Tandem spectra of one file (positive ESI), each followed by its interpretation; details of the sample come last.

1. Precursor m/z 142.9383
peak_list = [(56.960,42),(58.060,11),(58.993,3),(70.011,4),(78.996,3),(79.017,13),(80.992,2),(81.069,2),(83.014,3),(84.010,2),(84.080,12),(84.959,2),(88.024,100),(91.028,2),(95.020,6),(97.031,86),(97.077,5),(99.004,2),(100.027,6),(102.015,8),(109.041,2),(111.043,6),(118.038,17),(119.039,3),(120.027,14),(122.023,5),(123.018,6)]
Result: No confident formula. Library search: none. RT 0.9 min.

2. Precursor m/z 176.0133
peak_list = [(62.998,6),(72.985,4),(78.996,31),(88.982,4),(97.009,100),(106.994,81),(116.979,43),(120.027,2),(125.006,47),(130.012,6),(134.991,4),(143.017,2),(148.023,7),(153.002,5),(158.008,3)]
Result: Likely calcium adduct ion: CaC8H8O2+. Confidence 0.65. RT 2.2 min.

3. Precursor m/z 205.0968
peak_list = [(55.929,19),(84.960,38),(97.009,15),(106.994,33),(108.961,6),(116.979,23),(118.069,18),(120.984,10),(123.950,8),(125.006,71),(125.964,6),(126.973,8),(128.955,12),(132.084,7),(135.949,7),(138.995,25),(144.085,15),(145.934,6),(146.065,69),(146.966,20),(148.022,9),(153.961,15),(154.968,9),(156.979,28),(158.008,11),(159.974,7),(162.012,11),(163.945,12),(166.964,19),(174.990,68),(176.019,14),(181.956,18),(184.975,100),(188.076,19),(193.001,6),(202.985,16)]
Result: Ion formula probably C11H13N2O2+. This scan alone may not settle the call. Some main peaks are unassigned, so the spectrum may be mixed. RT 2.1 min.

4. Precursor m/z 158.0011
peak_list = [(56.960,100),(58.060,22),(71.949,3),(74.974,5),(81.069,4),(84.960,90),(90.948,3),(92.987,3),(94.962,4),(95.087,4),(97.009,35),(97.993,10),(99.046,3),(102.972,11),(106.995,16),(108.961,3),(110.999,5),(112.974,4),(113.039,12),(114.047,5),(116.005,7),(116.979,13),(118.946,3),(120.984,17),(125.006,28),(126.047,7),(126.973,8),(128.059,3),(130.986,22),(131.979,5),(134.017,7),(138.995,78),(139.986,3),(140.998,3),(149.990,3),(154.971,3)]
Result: Likely calcium adduct ion: CaC4H5N3Na+. Confidence 0.60. RT 3.7 min.

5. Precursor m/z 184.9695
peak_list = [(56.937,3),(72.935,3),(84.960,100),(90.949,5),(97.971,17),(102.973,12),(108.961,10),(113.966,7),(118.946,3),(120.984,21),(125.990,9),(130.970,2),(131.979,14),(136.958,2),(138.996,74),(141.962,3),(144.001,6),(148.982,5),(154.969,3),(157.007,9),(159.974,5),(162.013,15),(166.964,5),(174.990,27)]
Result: Reads as inorganic or metal-containing ion. Confidence 0.80. RT 2.9 min.

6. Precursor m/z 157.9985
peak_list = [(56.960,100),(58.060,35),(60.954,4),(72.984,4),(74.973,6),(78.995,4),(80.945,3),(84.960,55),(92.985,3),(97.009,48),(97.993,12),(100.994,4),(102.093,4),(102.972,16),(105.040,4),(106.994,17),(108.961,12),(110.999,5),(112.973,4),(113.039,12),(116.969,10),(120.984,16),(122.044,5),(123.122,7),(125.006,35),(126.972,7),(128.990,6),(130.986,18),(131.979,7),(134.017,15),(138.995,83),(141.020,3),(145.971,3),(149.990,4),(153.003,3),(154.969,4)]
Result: Likely calcium adduct ion: CaC4H5N3Na+. Confidence 0.60. RT 0.5 min.

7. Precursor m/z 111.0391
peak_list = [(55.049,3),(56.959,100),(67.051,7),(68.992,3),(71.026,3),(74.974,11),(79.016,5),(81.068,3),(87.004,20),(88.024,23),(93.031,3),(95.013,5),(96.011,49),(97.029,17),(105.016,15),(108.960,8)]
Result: No confident formula. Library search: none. RT 5.2 min.

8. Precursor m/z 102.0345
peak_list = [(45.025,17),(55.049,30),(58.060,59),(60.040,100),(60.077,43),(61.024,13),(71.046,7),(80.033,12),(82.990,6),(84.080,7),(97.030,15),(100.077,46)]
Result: No confident formula. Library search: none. RT 2.9 min.

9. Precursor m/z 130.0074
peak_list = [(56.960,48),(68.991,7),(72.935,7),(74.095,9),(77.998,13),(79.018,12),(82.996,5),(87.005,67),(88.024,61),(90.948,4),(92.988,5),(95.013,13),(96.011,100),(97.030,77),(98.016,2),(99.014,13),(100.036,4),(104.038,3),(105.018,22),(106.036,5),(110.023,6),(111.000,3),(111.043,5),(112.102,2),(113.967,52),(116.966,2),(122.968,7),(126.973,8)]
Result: No confident formula. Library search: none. RT 2.6 min.

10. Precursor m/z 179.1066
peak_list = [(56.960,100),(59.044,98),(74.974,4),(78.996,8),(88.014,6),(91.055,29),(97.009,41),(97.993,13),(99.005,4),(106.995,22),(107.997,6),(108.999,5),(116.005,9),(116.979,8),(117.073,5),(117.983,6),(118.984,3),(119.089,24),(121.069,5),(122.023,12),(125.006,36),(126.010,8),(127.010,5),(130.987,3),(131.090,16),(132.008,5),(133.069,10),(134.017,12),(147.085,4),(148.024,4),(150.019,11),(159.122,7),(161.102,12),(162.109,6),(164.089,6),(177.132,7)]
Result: Ion formula probably C11H15O2+. This spectrum alone may not be enough to confirm it. Some main peaks are unassigned, so the spectrum may be mixed. RT 6.0 min.

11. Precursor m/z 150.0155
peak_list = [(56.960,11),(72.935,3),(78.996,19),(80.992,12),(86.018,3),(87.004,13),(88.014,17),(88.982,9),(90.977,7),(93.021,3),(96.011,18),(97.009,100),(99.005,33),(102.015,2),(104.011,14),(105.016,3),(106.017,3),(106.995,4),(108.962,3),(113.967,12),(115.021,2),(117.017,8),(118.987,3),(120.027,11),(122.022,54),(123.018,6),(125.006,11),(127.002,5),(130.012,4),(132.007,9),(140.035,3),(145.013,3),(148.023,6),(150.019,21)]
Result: Neutral losses: CO to 122.022, CH2O2 to 104.011. No confident formula. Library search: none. RT 2.4 min.

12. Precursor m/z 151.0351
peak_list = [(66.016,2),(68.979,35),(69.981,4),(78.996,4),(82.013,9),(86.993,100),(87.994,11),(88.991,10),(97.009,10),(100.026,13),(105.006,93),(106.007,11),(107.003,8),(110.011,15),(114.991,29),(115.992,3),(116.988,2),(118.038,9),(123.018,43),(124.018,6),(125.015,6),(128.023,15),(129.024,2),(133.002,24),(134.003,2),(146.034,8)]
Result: Likely magnesium adduct ion: MgC5H7N2O2+. This scan alone may not settle the call. Confidence 0.66. RT 0.6 min.

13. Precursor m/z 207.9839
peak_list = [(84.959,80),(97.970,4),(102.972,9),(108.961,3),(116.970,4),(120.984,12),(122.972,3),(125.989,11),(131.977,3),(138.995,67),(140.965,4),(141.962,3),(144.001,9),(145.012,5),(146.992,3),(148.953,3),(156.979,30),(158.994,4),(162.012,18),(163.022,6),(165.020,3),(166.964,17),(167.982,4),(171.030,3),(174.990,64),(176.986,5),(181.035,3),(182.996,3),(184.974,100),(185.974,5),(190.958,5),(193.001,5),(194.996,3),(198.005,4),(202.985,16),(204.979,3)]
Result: Reads as inorganic or metal-containing ion. This scan alone may not settle the call. Confidence 0.61. RT 1.9 min.

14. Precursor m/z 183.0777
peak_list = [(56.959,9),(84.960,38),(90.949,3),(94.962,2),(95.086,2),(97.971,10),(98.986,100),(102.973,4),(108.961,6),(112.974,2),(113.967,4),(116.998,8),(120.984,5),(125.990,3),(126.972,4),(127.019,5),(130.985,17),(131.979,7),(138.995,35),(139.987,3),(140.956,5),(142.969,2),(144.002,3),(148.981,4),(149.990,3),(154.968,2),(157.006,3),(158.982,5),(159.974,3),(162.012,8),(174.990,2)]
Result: C6H16O4P+; most likely C6H15O4P as [M+H]+. No structure assigned. Some main peaks are unassigned, so the spectrum may be mixed. RT 5.9 min.

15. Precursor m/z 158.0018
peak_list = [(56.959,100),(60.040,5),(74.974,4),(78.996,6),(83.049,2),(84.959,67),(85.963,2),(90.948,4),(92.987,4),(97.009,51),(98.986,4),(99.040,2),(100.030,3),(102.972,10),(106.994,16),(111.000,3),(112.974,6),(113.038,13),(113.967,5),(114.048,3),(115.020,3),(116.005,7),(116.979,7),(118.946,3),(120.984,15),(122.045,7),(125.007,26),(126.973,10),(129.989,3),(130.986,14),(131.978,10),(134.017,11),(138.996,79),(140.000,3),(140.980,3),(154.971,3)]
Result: Likely calcium adduct ion: CaC6H7ONa+. This scan alone may not settle the call. Confidence 0.70. RT 2.1 min.

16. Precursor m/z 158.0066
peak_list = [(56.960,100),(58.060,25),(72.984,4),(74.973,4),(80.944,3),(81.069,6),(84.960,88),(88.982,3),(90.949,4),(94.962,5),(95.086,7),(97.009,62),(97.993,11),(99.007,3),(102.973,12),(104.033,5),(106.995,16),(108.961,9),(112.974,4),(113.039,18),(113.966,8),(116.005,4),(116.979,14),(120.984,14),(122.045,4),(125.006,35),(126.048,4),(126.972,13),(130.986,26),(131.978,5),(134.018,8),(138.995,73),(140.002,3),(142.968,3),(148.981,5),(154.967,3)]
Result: No confident formula. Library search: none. RT 3.1 min.

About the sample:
Organism or sample type: Taonia atomaria
MS platform: LCMS-qTOF
Preparation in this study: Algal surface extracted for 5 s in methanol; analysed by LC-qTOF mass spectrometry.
Sample: extract: methanol, 5 s surface dip; material: algal surface extract
Data set: Taonia atomaria EMPREINTES project
MassIVE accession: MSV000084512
